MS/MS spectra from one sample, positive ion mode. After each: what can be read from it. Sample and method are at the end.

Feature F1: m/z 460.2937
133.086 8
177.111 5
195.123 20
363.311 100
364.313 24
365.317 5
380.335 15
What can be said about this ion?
[M+NH4]+ of C20H42O8S; a weak lead is CCCCCCCCCCCCOCCOCCOCCOCCOS(=O)(=O)O or something close to it. Class: Organic sulfuric acids and derivatives. It comes off at 5.9 min.
Peak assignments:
- 133.086: C6H13O3+
- 177.111: C8H17O4+
- 195.123: C8H19O5+
- 363.311: C20H43O5+ (H3NO3S lost)
Structure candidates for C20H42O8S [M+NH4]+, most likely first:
- CCCCCCCCCCCCOCCOCCOCCOCCOS(=O)(=O)O 63%
- something else 37%

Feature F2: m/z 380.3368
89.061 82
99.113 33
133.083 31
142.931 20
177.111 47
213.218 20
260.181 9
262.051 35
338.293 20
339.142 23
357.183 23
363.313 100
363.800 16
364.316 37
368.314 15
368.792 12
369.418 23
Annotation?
Tentative composition C20H46NO5+. This scan alone may not settle the call. It comes off at 5.9 min.

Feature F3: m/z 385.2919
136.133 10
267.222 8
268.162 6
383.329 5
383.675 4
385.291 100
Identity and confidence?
Ion formula C20H42NaO5+; adduct and structure open. Another ion of the same compound would help confirm this. It comes off at 5.9 min.

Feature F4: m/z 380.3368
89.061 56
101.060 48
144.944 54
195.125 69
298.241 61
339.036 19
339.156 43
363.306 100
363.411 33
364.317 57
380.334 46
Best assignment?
Tentative composition C20H46NO5+. It comes off at 5.9 min.

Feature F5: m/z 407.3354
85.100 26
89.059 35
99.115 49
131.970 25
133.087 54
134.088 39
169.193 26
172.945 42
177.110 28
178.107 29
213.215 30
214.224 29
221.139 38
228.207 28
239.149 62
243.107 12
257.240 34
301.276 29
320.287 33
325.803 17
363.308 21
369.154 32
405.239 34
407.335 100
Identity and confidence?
Ion formula C22H47O6+; adduct and structure open. This scan alone may not settle the call. It comes off at 6.0 min.

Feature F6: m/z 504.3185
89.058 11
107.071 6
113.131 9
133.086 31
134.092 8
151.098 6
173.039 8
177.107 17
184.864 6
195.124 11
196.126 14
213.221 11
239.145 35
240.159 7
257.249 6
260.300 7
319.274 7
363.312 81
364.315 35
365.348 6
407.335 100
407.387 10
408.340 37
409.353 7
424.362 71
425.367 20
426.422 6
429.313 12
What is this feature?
[M+NH4]+ of C22H46O9S; a weak lead is C12-alkyl-5-ethoxy-sulfate, CCCCCCCCCCCCOCCOCCOCCOCCOCCOS(=O)(=O)O or something close to it. This scan alone may not settle the call. It comes off at 6.0 min.
Peak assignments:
- 89.058: C4H9O2+
- 107.071: C4H11O3+
- 133.086: C6H13O3+
- 213.221: C14H29O+
- 239.145: C14H23OS+
- 240.159: C13H22NO3+
- 257.249: C16H33O2+
- 363.312: C20H43O5+ (C2H7NO4S lost)
- 407.335: C22H47O6+ (H3NO3S lost)
Structure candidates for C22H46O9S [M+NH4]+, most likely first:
- C12-alkyl-5-ethoxy-sulfate, CCCCCCCCCCCCOCCOCCOCCOCCOCCOS(=O)(=O)O 57%
- something else 43%

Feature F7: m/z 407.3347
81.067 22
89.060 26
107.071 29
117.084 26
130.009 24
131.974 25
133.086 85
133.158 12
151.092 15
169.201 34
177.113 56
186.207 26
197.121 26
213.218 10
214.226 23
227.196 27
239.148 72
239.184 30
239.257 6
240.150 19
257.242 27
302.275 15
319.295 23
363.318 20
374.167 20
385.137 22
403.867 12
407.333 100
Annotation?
[M+H]+ of C22H46O6; a weak lead is Laureth-5, CCCCCCCCCCCCOCCOCCOCCOCCOCCO or something close to it. Much of the strong signal is not assigned to this ion. It comes off at 6.0 min.

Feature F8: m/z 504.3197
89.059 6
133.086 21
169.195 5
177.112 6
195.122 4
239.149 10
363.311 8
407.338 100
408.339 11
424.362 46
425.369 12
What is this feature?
[M+NH4]+ of C22H46O9S; a weak lead is C12-alkyl-5-ethoxy-sulfate, CCCCCCCCCCCCOCCOCCOCCOCCOCCOS(=O)(=O)O or something close to it. It comes off at 6.0 min.
Peak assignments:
- 89.059: C4H9O2+
- 133.086: C6H13O3+
- 169.195: C12H25+
- 177.112: C8H17O4+
- 195.122: C8H19O5+
- 239.149: C10H23O6+
- 363.311: C20H43O5+ (C2H7NO4S lost)
- 407.338: C22H47O6+ (H3NO3S lost)
Structure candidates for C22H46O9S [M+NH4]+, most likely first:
- C12-alkyl-5-ethoxy-sulfate, CCCCCCCCCCCCOCCOCCOCCOCCOCCOS(=O)(=O)O 60%
- something else 40%

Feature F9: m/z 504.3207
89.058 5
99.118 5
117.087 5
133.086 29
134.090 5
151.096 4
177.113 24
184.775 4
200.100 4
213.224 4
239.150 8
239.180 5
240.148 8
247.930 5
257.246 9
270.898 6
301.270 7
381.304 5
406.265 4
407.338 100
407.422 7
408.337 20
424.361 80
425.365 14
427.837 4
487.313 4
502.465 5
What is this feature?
[M+NH4]+ of C22H46O9S; a weak lead is C12-alkyl-5-ethoxy-sulfate, CCCCCCCCCCCCOCCOCCOCCOCCOCCOS(=O)(=O)O or something close to it. It comes off at 6.0 min.
Peak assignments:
- 133.086: C6H13O3+
- 151.096: C6H15O4+
- 177.113: C8H17O4+
- 239.150: C10H23O6+
- 239.180: C18H23+
- 257.246: C16H33O2+
- 406.265: C20H40NO5S+ (C2H10O4 lost)
- 407.338: C22H47O6+ (H3NO3S lost)
Structure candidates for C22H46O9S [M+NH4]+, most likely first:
- C12-alkyl-5-ethoxy-sulfate, CCCCCCCCCCCCOCCOCCOCCOCCOCCOS(=O)(=O)O 59%
- something else 41%

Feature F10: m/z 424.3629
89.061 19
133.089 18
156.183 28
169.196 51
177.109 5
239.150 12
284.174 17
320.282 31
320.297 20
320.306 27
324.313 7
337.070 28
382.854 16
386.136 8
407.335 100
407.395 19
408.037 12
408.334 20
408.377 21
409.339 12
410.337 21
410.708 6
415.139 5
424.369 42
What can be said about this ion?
Tentative composition C22H50NO6+. This scan alone may not settle the call. It comes off at 6.1 min.
Peak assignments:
- 169.196: C12H25+
- 239.150: C10H23O6+ (C12H27N lost)
- 320.297: C21H38NO+ (CH12O5 lost)
- 407.335: C22H47O6+ (NH3 lost)
- 408.334: C21H46NO6+ (CH4 lost)

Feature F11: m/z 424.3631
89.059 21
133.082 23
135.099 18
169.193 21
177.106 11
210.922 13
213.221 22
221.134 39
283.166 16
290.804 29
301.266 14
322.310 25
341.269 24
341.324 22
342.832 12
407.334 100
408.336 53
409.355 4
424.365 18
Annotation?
Tentative composition C22H50NO6+. This scan alone may not settle the call. It comes off at 6.1 min.

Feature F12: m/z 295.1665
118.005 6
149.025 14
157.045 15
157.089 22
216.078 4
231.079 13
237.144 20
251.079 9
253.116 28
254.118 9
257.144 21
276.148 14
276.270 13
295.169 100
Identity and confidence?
Tentative composition C18H24NaO2+. Another ion of the same compound would help confirm this. Much of the strong signal is not assigned to this ion. It comes off at 6.5 min.

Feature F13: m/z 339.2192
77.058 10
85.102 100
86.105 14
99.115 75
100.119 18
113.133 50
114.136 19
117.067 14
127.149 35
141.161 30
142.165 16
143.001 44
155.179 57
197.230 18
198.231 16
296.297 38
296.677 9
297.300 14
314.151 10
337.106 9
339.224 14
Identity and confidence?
Fragments with one fitting formula: 155.179 C11H23+, 127.149 C9H19+, 113.133 C8H17+, 85.102 C6H13+. It comes off at 6.5 min.

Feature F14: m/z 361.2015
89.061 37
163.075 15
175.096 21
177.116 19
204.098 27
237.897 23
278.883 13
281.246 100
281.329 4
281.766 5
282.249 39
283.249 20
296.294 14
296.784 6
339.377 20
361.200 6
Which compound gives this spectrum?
Losses from the precursor: SO3 to 281.246. Fragments with one fitting formula: 89.061 C4H9O2+. Possible markers: 89.061 (polyethylene glycol unit). It comes off at 6.6 min.

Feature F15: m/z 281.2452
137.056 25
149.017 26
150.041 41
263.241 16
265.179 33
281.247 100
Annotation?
Tentative composition C18H33O2+. This scan alone may not settle the call. Much of the strong signal is not assigned to this ion. It comes off at 6.6 min.

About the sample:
Organism listed for the study: Homo sapiens
Instrument: maXis
Material: personal beauty product
Method: UPLC-Q-TOF maXis positive mode
Project: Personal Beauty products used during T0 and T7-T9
